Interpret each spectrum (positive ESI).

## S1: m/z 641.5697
605.552:999 <C39H73O4+ loss of 2 H2O>
95.086:307 <C7H11+>
341.305:304 <C21H41O3+>
606.556:297
71.086:263 <C5H11+>
57.071:232 <C4H9+>
81.071:211 <C6H9+>
69.071:210 <C5H9+>
339.290:194 <C21H39O3+>
83.086:189 <C6H11+>
109.102:173 <C8H13+>
97.102:157 <C7H13+>
67.055:151 <C5H7+>
85.102:138 <C6H13+>
123.117:79 <C9H15+>
55.055:68 <C4H7+>
111.117:60 <C8H15+>
265.253:54 <C18H33O+>
Assignment: Tentative composition C39H77O6+. tR 12.8 min.

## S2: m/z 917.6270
184.074:999
86.097:200 <C5H12N+>
125.000:104
185.077:49
858.528:42
859.541:41
104.107:31
Assignment: Tentative composition C48H90N2O12P+. This scan alone may not settle the call. Confidence 0.81. tR 12.8 min.

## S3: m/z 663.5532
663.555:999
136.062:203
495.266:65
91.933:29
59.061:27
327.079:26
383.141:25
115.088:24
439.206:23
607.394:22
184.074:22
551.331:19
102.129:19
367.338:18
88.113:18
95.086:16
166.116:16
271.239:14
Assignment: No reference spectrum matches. No confident formula. Fragments with one fitting formula: 115.088 C5H11N2O+, 102.129 C6H16N+, 95.086 C7H11+, 88.113 C5H14N+, 59.061 C2H7N2+. tR 12.8 min.

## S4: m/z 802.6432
184.074:999
86.097:170 <C5H12N+>
744.591:129 <C42H83NO7P+ loss of C2H6N2>
125.000:74
185.077:61
745.594:43
60.082:33
Assignment: Tentatively the lipid SM 39:3;O3 (C44H85N2O7P, [M+NH4]+). Confidence 0.61. tR 12.8 min.

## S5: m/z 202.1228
202.123:999 <C13H16NO+ (precursor)>
174.092:432 <C11H12NO+ loss of C2H4>
175.095:39
91.930:15
173.084:13
Assignment: Tentatively 6-ethoxy-2,4-dimethylquinoline, CCOc1ccc2nc(C)cc(C)c2c1 (C13H15NO, [M+H]+). Confidence 0.66. tR 12.8 min.
Ranked candidates for C13H15NO [M+H]+: 6-ethoxy-2,4-dimethylquinoline, CCOc1ccc2nc(C)cc(C)c2c1, p=0.66; not listed, p=0.34

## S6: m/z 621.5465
621.546:999 <C39H73O5+ (precursor)>
71.086:401 <C5H11+>
95.086:334 <C7H11+>
81.071:291 <C6H9+>
57.071:229 <C4H9+>
83.086:206 <C6H11+>
59.061:200
69.071:198 <C5H9+>
85.102:169 <C6H13+>
67.055:158 <C5H7+>
97.102:143 <C7H13+>
109.102:138 <C8H13+>
299.259:118 <C18H35O3+>
99.081:93 <C6H11O+>
91.934:92
91.928:53
55.055:39 <C4H7+>
113.097:38 <C7H13O+>
Assignment: Tentative composition C39H73O5+. tR 12.8 min.

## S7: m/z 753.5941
753.589:999 <C41H83N2NaO6P+ (precursor)>
570.523:745
86.097:651 <C5H12N+>
694.515:539 <C38H74NNaO6P+ loss of C3H9N>
146.982:525
612.544:470 <C35H76NNaO3P+ loss of C6H7NO3>
611.541:461
184.074:403
69.071:262 <C5H9+>
571.529:231
71.086:224 <C5H11+>
83.086:209 <C6H11+>
57.071:197 <C4H9+>
85.102:171 <C6H13+>
97.102:153 <C7H13+>
695.519:143
81.071:135 <C6H9+>
95.086:134 <C7H11+>
Assignment: Likely the lipid SM 36:1;O2 (C41H83N2O6P, [M+Na]+). Confidence 0.88. tR 12.8 min.

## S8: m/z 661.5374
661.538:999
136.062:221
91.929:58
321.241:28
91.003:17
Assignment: Tentative composition C39H74NaO6+. This scan alone may not settle the call. tR 12.8 min.

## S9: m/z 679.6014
129.103:999 <C6H13N2O+>
679.600:998 <C41H79N2O5+ (precursor)>
84.082:513 <C5H10N+>
116.071:260 <C5H10NO2+>
70.066:211 <C4H8N+>
131.082:205 <C5H11N2O2+>
383.328:153 <C22H43N2O3+>
365.316:141 <C22H41N2O2+>
147.113:107 <C6H15N2O2+>
347.307:106 <C22H39N2O+>
352.284:95 <C21H38NO3+>
69.071:50 <C5H9+>
401.338:45 <C22H45N2O4+>
91.931:43
495.265:43
95.086:42 <C7H11+>
83.086:38
367.295:37
Assignment: Tentative composition C41H79N2O5+. Likely class: Carboxylic acids and derivatives. This scan alone may not settle the call. Confidence 0.72. tR 12.9 min.
Ranked candidates for C41H78N2O5 [M+H]+: CCCCCCCCCC=CCCCCCCCC(=O)OC(CCCCCCCC)CCCCCCCC(=O)NC(CCCN)C(=O)O, p=0.08; CCCCCCCCC=CCCCCCCCC(=O)OC(CCCCCCCCCCCCCCC)CC(=O)NC(CCCN)C(=O)O (in silico), p=0.04; not listed, p=0.88

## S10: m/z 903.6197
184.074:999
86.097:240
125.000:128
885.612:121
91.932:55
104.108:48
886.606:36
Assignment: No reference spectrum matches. No confident formula. Precursor loses H2O to 885.612. Fragments with one fitting formula: 86.097 C5H12N+. tR 12.9 min.

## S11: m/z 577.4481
577.445:999 <C33H62NaO6+ (precursor)>
383.316:162
155.143:128 <C10H19O+>
71.086:124 <C5H11+>
405.297:110 <C23H42NaO4+ loss of C10H20O2>
81.071:92 <C6H9+>
95.086:91 <C7H11+>
85.102:84 <C6H13+>
57.071:62 <C4H9+>
91.932:49
386.327:19
384.321:19
387.327:16 <C24H44NaO2+ loss of C9H18O4>
67.055:13 <C5H7+>
69.071:13 <C5H9+>
385.324:11
517.246:10
137.133:10 <C10H17+>
Assignment: Tentative composition C33H62NaO6+. tR 12.9 min.

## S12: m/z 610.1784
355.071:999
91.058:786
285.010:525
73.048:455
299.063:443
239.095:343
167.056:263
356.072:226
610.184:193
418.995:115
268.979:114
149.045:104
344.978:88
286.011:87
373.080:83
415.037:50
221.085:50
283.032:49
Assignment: Reads as siloxane background ion. Confidence 0.95. tR 12.9 min.

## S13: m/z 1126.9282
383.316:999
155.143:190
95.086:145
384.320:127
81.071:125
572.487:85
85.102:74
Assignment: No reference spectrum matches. No confident formula. Fragments with one fitting formula: 95.086 C7H11+, 85.102 C6H13+, 81.071 C6H9+. tR 12.9 min.

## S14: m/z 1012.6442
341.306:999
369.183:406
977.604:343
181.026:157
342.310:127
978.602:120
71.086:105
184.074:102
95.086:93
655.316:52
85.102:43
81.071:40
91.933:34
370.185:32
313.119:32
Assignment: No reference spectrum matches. No confident formula. Fragments with one fitting formula: 95.086 C7H11+, 71.086 C5H11+. tR 12.9 min.

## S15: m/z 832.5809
146.982:999 <C2H5NaO4P+>
832.585:800 <C46H84NNaO8P+ (precursor)>
86.097:600 <C5H12N+>
649.518:347
773.509:264 <C43H75NaO8P+ loss of C3H9N>
184.074:243
91.055:117 <C7H7+>
81.071:112 <C6H9+>
650.521:107
71.086:101 <C5H11+>
67.055:91 <C5H7+>
71.074:89
774.511:88
95.086:79 <C7H11+>
341.307:69 <C21H41O3+>
125.000:62
79.055:61 <C6H7+>
91.930:59
Assignment: Ion C46H84NNaO8P+, likely [M+Na]+ of C46H84NO8P; structure open. Likely class: Glycerophospholipids. Confidence 0.85. tR 12.9 min.

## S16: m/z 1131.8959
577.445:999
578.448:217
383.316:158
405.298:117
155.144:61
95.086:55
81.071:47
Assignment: Tentative composition C66H124NaO12+. Some main peaks are unassigned, so the spectrum may be mixed. tR 12.9 min.

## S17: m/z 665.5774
115.087:999 <C5H11N2O+>
70.066:743 <C4H8N+>
665.585:492 <C40H77N2O5+ (precursor)>
351.304:156
116.071:137 <C5H10NO2+>
91.933:124
496.269:84
352.282:72
369.313:46 <C21H41N2O3+>
333.291:39
81.071:38
237.221:36
83.086:32
384.145:32
Assignment: Ion C40H77N2O5+, likely [M+H]+ of C40H76N2O5; structure open. Likely class: Carboxylic acids and derivatives. Confidence 0.97. tR 13.0 min.
Ranked candidates for C40H76N2O5 [M+H]+: CCCCCCCCCC=CCCCCCCCC(=O)OC(CCCCCCCC)CCCCCCC(=O)NC(CCCN)C(=O)O, p=0.13; CCCCCCCCCCCCCC(CC(=O)NC(CCCN)C(=O)O)OC(=O)CCCCCCCCCC1CC1CCCCCC, p=0.07; CCCCCCCCCC=CC(CCCCCCC(=O)NC(CCCN)C(=O)O)OC(=O)CCCCCCCCCCCCCCC, p=0.05; CCCCCCCCC=CCCCC(CCCCCCCC(=O)NC(CCCN)C(=O)O)OC(=O)CCCCCCCCCCCC, p=0.04; CCCCCCCCCC=CCCCCCCCC(=O)OC(CCCCCCC)CCCCCCCC(=O)NC(CCCN)C(=O)O (in silico), p=0.04; not listed, p=0.67

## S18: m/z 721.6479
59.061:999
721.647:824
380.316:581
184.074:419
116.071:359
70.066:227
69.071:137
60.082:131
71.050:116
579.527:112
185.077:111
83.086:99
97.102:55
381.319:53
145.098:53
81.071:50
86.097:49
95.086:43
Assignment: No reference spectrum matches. No confident formula. Fragments with one fitting formula: 116.071 C5H10NO2+, 97.102 C7H13+, 83.086 C6H11+, 81.071 C6H9+, 70.066 C4H8N+, 69.071 C5H9+, 60.082 C3H10N+, 59.061 C2H7N2+. Commonly read as 70.066 (proline immonium), though other structures fit. tR 13.0 min.

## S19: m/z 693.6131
693.615:999 <C42H81N2O5+ (precursor)>
70.066:373 <C4H8N+>
397.344:363 <C23H45N2O3+>
116.071:344 <C5H10NO2+>
161.129:224 <C7H17N2O2+>
91.928:190
144.103:176 <C7H14NO2+>
352.285:163 <C21H38NO3+>
81.071:152 <C6H9+>
71.086:95 <C5H11+>
415.353:89 <C23H47N2O4+>
184.074:88
69.071:87 <C5H9+>
57.071:83 <C4H9+>
95.086:80 <C7H11+>
552.502:79 <C34H66NO4+ loss of C8H15NO>
83.086:71 <C6H11+>
100.113:63 <C6H14N+>
Assignment: Tentative composition C42H81N2O5+. The call may need more than this one scan. Confidence 0.54. tR 13.0 min.

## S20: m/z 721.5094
59.061:999 <C2H7N2+>
579.527:136 <C39H67N2O+ loss of C5H3O3P>
380.317:94
116.071:60
70.066:48 <C4H8N+>
184.074:46
580.527:36
95.086:35
83.086:35
69.071:31
81.071:31
Assignment: Tentative composition C44H70N2O4P+. This ion alone may not settle the call. Confidence 0.60. tR 13.0 min.

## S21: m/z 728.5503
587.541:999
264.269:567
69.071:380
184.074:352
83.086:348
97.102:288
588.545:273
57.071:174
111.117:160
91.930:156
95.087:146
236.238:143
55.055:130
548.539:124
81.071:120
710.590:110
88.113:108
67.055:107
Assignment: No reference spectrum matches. No confident formula. Fragments with one fitting formula: 111.117 C8H15+, 97.102 C7H13+, 95.087 C7H11+, 88.113 C5H14N+, 83.086 C6H11+, 81.071 C6H9+, 69.071 C5H9+, 67.055 C5H7+, 57.071 C4H9+, 55.055 C4H7+. tR 13.0 min.

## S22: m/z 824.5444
184.074:999
86.097:271 <C5H12N+>
125.000:103 <C2H6O4P+>
198.090:97 <C6H17NO4P+>
162.956:63
185.077:52
91.932:50
765.486:40
60.082:36
139.016:33
Assignment: Tentative composition C45H79NO10P+. tR 13.0 min.

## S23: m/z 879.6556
184.074:999
86.097:154 <C5H12N+>
125.000:102 <C2H6O4P+>
185.077:34
Assignment: Tentative composition C50H92N2O8P+. This ion alone may not settle the call. Confidence 0.73. tR 13.0 min.

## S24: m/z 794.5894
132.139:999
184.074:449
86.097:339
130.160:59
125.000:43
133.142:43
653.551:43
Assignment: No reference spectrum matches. No confident formula. Fragments with one fitting formula: 132.139 C7H18NO+, 130.160 C8H20N+, 86.097 C5H12N+. tR 13.1 min.

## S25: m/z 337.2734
337.274:999 <C21H37O3+ (precursor)>
81.071:536 <C6H9+>
95.086:534 <C7H11+>
67.055:470 <C5H7+>
91.932:430
69.071:357 <C5H9+>
83.086:312 <C6H11+>
109.102:234 <C8H13+>
97.102:195 <C7H13+>
55.055:182 <C4H7+>
121.102:164 <C9H13+>
103.076:158 <C5H11O2+>
93.071:155 <C7H9+>
57.034:142 <C3H5O+>
57.071:131 <C4H9+>
79.055:127 <C6H7+>
123.117:70 <C9H15+>
119.086:65 <C9H11+>
Assignment: Tentatively the lipid MG 18:2 (C21H38O4, [M+H-H2O]+). Confidence 0.63. tR 13.1 min.

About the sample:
Source: Homo sapiens
MS platform: Q-Exactive
Preparation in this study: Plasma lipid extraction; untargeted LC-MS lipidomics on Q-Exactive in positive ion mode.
Clinical group: early-stage lung cancer
Material: plasma
Method: positive mode LC-MS, Q-Exactive
Project: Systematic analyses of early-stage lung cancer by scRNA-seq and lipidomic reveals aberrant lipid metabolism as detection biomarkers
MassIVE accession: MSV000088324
